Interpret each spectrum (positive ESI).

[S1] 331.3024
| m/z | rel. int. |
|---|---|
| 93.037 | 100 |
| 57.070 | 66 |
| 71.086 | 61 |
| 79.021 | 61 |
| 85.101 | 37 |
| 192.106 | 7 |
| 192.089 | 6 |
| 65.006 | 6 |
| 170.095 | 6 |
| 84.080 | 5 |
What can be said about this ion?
Ranked ion formulas (unconfirmed): C20H43OS+ (score 0.62, explains 81%). If right, neutral C20H42OS, [M+H]+. If C20H43OS+: assigned ions: 93.037 C3H9OS+, 85.101 C6H13+, 79.021 C2H7OS+, 71.086 C5H11+, 65.006 CH5OS+, 57.070 C4H9+. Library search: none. It comes off at 6.1 min.

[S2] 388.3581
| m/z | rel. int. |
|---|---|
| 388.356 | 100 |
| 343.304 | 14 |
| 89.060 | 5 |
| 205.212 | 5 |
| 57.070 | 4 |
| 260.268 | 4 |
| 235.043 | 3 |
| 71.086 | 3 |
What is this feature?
Fragments with one fitting formula: 89.060 C4H9O2+, 71.086 C5H11+, 57.070 C4H9+. No confident formula. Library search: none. It comes off at 6.0 min.

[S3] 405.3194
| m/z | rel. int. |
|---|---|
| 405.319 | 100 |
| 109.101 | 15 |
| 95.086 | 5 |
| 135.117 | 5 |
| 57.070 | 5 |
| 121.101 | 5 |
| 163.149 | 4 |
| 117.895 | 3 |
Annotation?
Fragments with one fitting formula: 163.149 C12H19+, 135.117 C10H15+, 121.101 C9H13+, 109.101 C8H13+, 95.086 C7H11+, 57.070 C4H9+. Ranked ion formulas (unconfirmed): C22H45O6+ (score 0.45, explains 89%). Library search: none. It comes off at 6.1 min.

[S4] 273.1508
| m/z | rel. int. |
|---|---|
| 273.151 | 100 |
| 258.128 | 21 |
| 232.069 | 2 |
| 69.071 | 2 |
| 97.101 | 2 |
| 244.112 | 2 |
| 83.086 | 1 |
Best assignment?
Fragments with one fitting formula: 97.101 C7H13+, 83.086 C6H11+, 69.071 C5H9+. Ranked ion formulas (unconfirmed): C14H25O3S+ (score 0.39, explains 87%). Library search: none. It comes off at 6.3 min.

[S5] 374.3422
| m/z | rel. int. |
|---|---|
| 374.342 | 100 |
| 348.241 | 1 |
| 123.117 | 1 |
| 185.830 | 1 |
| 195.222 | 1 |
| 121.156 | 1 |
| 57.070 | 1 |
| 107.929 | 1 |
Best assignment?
The ion is C25H44NO+. A better scan would help confirm this. It comes off at 6.1 min.

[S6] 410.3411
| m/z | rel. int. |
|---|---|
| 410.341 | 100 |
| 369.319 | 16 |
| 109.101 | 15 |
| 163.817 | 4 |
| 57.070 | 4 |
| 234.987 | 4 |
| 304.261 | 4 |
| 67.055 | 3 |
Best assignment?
Fragments with one fitting formula: 109.101 C8H13+, 67.055 C5H7+, 57.070 C4H9+. No confident formula. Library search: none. It comes off at 6.1 min.

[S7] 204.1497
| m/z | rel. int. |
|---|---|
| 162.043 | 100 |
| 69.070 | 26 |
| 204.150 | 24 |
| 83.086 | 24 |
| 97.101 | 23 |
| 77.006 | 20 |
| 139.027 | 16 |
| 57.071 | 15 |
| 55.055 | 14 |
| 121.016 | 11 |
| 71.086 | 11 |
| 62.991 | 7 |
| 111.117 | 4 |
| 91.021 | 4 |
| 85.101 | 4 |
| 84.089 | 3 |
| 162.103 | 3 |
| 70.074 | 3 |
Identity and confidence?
Tentative composition C11H23OS+. What was isolated is the M+1 isotope of that ion. It comes off at 6.3 min.

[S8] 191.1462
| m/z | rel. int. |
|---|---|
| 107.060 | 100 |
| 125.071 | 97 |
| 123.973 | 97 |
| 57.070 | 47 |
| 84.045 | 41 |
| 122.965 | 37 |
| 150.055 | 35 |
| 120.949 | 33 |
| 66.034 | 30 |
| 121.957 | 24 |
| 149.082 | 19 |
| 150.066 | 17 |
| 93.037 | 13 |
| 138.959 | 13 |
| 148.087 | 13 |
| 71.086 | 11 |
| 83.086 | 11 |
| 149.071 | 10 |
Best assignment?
Tentative composition C10H23OS+. This spectrum alone may not be enough to confirm it. Some main peaks are unassigned, so the spectrum may be mixed. It comes off at 6.5 min.

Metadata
Source given for the study: environmental samples
Mass spectrometer: Q Exactive
Preparation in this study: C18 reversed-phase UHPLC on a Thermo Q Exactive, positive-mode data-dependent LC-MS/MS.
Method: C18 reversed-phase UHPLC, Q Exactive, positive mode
Project: EMP 500 Metabolomics
MassIVE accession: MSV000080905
